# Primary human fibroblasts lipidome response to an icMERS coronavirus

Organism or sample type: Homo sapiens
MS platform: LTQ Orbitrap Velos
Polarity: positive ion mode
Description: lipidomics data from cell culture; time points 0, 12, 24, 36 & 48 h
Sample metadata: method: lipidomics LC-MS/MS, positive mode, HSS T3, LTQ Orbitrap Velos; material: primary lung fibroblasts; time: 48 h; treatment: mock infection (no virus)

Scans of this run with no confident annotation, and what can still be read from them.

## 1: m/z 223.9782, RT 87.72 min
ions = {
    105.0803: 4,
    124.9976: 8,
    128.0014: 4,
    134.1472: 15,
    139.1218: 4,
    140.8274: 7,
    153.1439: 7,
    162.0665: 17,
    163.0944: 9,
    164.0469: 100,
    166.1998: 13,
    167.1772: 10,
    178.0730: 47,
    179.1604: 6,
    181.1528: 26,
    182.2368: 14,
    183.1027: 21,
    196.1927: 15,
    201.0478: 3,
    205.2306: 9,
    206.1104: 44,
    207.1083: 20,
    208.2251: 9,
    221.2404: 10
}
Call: Likely inorganic or metal-containing ion. This scan alone may not settle the call.

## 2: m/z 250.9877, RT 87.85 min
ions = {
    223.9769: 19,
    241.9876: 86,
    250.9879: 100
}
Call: Likely inorganic or metal-containing ion.

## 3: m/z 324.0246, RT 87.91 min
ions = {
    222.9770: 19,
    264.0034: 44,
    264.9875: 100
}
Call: Precursor loses C2H4O2 to 264.0034. Formula candidates: C8H16KNO8P+, score 0.46.

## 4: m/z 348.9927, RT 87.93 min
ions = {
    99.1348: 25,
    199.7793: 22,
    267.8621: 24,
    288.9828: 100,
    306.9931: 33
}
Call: Likely inorganic or metal-containing ion.

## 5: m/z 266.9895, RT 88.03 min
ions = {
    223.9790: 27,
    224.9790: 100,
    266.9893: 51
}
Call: Likely inorganic or metal-containing ion.

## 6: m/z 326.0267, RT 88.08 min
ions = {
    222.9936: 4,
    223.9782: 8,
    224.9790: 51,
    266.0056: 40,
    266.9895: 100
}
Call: Precursor loses C2H4O2 to 266.0056. Formula candidates: C14H7F3NO5+, score 0.33.

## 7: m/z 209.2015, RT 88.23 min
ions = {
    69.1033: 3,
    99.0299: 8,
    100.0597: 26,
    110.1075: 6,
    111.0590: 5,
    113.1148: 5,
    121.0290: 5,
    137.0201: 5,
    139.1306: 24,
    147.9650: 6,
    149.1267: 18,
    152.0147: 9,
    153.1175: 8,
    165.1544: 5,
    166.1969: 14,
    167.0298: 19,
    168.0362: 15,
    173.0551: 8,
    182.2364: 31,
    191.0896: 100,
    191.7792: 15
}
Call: The ion is C13H25N2+. This scan alone may not settle the call. Some main peaks are unassigned, so the spectrum may be mixed.

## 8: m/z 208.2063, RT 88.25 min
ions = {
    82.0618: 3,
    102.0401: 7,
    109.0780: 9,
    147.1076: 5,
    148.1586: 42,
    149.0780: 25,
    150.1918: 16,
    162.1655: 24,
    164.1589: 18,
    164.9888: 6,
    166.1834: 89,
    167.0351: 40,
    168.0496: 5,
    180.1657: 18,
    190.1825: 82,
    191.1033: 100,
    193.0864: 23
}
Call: Ion formula probably C14H26N+. This scan alone may not settle the call. Some main peaks are unassigned, so the spectrum may be mixed.

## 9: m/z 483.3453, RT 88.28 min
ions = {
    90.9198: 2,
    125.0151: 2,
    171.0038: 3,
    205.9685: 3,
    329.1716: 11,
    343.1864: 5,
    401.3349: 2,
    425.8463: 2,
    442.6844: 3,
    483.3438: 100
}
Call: Ion formula probably C29H48NaO4+. Another ion of the same compound would help confirm this.

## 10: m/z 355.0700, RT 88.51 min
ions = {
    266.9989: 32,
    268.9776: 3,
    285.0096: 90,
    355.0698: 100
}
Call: Likely siloxane background ion.

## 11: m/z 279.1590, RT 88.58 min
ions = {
    109.1015: (22, "C8H13+ loss of C8H10O4"),
    149.0231: (100, "C8H5O3+ loss of C8H18O"),
    167.8177: 17,
    261.0568: 16,
    269.7874: 15
}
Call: Tentatively Dibutyl phthalate, CCCCOC(=O)c1ccccc1C(=O)OCCCC or a related isomer (C16H22O4, [M+H]+). Class: Benzene and substituted derivatives.
Chance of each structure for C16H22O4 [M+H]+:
Dibutyl phthalate, CCCCOC(=O)c1ccccc1C(=O)OCCCC (0.34)
Diisobutyl phthalate, CC(C)COC(=O)c1ccccc1C(=O)OCC(C)C (0.08)
Octyl hydrogen phthalate, CCCCCCCCOC(=O)c1ccccc1C(=O)O (0.06)
not listed (0.52)

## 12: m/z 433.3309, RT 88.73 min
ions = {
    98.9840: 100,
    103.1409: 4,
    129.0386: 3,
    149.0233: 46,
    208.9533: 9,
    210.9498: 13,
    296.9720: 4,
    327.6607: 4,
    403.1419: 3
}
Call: Ion formula probably C27H45O4+. Some main peaks are unassigned, so the spectrum may be mixed.

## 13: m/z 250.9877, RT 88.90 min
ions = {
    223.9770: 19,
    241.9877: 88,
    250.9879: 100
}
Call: Likely inorganic or metal-containing ion.

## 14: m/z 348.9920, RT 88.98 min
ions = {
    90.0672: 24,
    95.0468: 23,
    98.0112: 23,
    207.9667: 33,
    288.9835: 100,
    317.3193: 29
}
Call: Formula candidates: C12H10N2NaO5S2+, score 0.25.

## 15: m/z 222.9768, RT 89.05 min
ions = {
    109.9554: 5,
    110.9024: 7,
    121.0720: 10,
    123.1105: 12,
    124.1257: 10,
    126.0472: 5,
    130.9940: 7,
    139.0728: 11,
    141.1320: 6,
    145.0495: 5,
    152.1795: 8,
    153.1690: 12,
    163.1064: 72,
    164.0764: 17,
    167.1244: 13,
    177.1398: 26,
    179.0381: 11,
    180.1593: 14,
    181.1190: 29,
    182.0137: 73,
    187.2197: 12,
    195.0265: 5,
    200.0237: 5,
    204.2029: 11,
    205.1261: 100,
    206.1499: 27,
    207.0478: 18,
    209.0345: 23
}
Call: Likely inorganic or metal-containing ion. This scan alone may not settle the call.

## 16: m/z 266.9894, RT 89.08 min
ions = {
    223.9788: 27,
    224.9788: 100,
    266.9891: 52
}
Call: Likely inorganic or metal-containing ion.

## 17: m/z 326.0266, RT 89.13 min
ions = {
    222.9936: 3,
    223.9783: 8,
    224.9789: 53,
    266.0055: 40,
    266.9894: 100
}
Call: Precursor loses C2H4O2 to 266.0055. Formula candidates: C12H12N3O4S2+, score 0.65. If right, neutral C12H11N3O4S2, [M+H]+. If C12H12N3O4S2+: main product ions: 266.9894 C10H7N2O3S2+, 266.0055 C10H8N3O2S2+, 224.9789 C8H5N2O2S2+, 223.9783 C4H6N3O4S2+.

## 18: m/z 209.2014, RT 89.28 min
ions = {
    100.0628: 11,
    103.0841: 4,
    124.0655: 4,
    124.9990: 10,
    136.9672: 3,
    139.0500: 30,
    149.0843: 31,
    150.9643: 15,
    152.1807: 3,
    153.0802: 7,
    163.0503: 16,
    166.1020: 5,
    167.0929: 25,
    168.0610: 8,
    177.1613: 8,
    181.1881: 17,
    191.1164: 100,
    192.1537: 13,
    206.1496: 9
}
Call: The ion is C13H25N2+. This scan alone may not settle the call. Some main peaks are unassigned, so the spectrum may be mixed.

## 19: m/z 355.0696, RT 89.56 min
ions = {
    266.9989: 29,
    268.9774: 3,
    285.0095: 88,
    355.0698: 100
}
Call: Likely siloxane background ion.
